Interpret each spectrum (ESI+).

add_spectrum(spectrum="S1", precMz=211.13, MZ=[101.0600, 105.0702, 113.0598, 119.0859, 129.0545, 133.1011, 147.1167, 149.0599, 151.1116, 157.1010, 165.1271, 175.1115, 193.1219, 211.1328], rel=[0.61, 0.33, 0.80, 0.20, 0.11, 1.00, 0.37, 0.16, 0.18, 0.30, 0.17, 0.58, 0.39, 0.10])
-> By mass alone: 101.0600 C5H9O2+. Observed at 7.7 min.

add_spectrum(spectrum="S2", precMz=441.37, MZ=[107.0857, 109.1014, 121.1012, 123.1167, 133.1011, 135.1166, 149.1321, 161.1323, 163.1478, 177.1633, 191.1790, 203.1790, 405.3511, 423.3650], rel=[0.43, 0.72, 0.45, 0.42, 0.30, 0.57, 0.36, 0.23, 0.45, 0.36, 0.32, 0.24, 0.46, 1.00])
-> By mass alone: 163.1478 C12H19+, 161.1323 C12H17+, 149.1321 C11H17+, 135.1166 C10H15+, 133.1011 C10H13+, 123.1167 C9H15+, 121.1012 C9H13+, 109.1014 C8H13+, 107.0857 C8H11+. Observed at 7.6 min.

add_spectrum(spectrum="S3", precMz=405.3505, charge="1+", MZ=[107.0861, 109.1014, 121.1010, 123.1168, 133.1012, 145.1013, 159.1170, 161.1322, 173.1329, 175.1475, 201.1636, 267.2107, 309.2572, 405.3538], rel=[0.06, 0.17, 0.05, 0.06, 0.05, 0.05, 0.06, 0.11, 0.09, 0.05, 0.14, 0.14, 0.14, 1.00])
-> By mass alone: 173.1329 C13H17+, 161.1322 C12H17+, 159.1170 C12H15+, 145.1013 C11H13+, 133.1012 C10H13+, 123.1168 C9H15+, 121.1010 C9H13+, 109.1014 C8H13+, 107.0861 C8H11+. Observed at 7.6 min.

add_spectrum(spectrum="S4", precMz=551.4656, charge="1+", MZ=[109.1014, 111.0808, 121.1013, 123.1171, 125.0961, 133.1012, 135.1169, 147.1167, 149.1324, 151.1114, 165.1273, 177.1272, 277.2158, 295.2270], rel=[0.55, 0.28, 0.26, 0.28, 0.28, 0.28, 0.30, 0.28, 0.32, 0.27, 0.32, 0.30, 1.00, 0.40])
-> By mass alone: 149.1324 C11H17+, 147.1167 C11H15+, 135.1169 C10H15+, 133.1012 C10H13+, 125.0961 C8H13O+, 123.1171 C9H15+, 121.1013 C9H13+, 111.0808 C7H11O+, 109.1014 C8H13+. Observed at 7.7 min.

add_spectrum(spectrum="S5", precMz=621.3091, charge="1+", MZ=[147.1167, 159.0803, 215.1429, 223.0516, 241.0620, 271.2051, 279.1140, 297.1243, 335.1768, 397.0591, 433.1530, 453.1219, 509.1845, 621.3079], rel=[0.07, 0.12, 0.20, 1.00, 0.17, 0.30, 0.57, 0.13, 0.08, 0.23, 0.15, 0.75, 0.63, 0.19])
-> By mass alone: 147.1167 C11H15+. Observed at 7.7 min.

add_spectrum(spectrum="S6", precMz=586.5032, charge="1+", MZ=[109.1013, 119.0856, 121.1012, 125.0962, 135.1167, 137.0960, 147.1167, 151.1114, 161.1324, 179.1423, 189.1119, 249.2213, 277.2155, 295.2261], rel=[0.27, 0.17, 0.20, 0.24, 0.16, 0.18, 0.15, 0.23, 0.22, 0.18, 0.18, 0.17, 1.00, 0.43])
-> By mass alone: 161.1324 C12H17+, 147.1167 C11H15+, 135.1167 C10H15+, 125.0962 C8H13O+, 121.1012 C9H13+, 119.0856 C9H11+, 109.1013 C8H13+. Observed at 7.7 min.

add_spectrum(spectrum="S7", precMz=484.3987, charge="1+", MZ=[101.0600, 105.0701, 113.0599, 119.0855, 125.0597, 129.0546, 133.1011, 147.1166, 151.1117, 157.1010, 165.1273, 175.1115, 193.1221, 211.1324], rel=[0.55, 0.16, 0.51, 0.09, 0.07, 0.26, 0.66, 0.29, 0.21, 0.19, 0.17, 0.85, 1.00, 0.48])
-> By mass alone: 157.1010 C12H13+, 147.1166 C11H15+, 133.1011 C10H13+, 125.0597 C7H9O2+, 119.0855 C9H11+, 113.0599 C6H9O2+, 105.0701 C8H9+, 101.0600 C5H9O2+. Observed at 7.7 min.

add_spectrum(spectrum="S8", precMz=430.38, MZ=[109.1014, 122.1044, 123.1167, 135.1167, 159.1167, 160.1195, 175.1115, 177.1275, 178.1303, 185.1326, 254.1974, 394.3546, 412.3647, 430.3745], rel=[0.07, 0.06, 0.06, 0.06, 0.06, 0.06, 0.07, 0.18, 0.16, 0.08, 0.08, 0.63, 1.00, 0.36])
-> By mass alone: 159.1167 C12H15+, 135.1167 C10H15+, 123.1167 C9H15+, 109.1014 C8H13+. Observed at 7.7 min.

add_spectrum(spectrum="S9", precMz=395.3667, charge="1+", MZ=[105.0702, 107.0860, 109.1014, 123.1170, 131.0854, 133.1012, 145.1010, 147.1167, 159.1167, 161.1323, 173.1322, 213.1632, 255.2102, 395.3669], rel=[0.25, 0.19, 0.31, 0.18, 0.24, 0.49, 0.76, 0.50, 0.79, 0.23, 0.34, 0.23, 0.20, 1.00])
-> By mass alone: 173.1322 C13H17+, 161.1323 C12H17+, 159.1167 C12H15+, 147.1167 C11H15+, 145.1010 C11H13+, 133.1012 C10H13+, 131.0854 C10H11+, 123.1170 C9H15+, 109.1014 C8H13+, 107.0860 C8H11+, 105.0702 C8H9+. Observed at 7.7 min.

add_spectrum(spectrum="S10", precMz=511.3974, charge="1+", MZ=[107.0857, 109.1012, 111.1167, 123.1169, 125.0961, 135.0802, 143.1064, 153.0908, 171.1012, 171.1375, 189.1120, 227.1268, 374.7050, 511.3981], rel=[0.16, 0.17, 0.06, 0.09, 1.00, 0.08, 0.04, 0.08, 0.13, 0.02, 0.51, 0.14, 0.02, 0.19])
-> By mass alone: 125.0961 C8H13O+, 123.1169 C9H15+, 111.1167 C8H15+, 109.1012 C8H13+, 107.0857 C8H11+. Observed at 7.6 min.

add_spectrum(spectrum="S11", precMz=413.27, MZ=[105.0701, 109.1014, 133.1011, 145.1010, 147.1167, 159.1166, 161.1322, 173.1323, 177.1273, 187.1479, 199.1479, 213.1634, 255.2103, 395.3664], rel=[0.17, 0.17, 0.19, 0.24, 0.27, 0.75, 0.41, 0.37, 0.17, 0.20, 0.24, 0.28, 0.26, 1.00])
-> By mass alone: 173.1323 C13H17+, 161.1322 C12H17+, 159.1166 C12H15+, 147.1167 C11H15+, 145.1010 C11H13+, 133.1011 C10H13+, 109.1014 C8H13+, 105.0701 C8H9+. Observed at 7.6 min.

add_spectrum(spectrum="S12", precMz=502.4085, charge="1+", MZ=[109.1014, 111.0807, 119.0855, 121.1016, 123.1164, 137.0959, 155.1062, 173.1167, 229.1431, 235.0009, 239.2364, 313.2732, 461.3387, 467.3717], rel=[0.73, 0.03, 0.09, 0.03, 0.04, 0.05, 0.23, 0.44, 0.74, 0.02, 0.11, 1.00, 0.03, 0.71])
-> By mass alone: 119.0855 C9H11+, 109.1014 C8H13+. Observed at 7.6 min.

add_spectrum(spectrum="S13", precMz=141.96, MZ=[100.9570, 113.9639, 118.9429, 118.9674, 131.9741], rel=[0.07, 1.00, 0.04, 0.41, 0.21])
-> Reads as inorganic or metal-containing ion. (p = 0.80). Observed at 7.7 min.

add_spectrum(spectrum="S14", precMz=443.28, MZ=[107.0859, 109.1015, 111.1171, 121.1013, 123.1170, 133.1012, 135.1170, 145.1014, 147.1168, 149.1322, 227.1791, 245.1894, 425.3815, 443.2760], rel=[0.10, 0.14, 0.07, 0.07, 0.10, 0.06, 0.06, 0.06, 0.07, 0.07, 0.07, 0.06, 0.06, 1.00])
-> By mass alone: 149.1322 C11H17+, 147.1168 C11H15+, 145.1014 C11H13+, 135.1170 C10H15+, 133.1012 C10H13+, 123.1170 C9H15+, 121.1013 C9H13+, 111.1171 C8H15+, 109.1015 C8H13+, 107.0859 C8H11+. Observed at 7.6 min.

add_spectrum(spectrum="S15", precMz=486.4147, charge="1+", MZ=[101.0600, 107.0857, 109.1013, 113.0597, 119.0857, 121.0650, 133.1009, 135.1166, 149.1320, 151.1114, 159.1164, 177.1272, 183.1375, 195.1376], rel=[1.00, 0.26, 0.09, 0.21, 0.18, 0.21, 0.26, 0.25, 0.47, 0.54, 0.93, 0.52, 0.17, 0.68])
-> By mass alone: 159.1164 C12H15+, 149.1320 C11H17+, 135.1166 C10H15+, 133.1009 C10H13+, 121.0650 C8H9O+, 119.0857 C9H11+, 113.0597 C6H9O2+, 109.1013 C8H13+, 107.0857 C8H11+, 101.0600 C5H9O2+. Observed at 7.6 min.

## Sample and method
Listed for the study as a whole: Homo sapiens, Felis catus
MS platform: qExactive
Preparation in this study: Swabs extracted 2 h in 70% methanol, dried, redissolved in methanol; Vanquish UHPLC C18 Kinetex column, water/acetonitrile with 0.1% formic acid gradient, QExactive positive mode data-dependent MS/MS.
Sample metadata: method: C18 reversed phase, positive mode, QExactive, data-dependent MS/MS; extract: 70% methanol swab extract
Study: Fermentation Festival Samples GNPS
Tags: Fermentation
Accession: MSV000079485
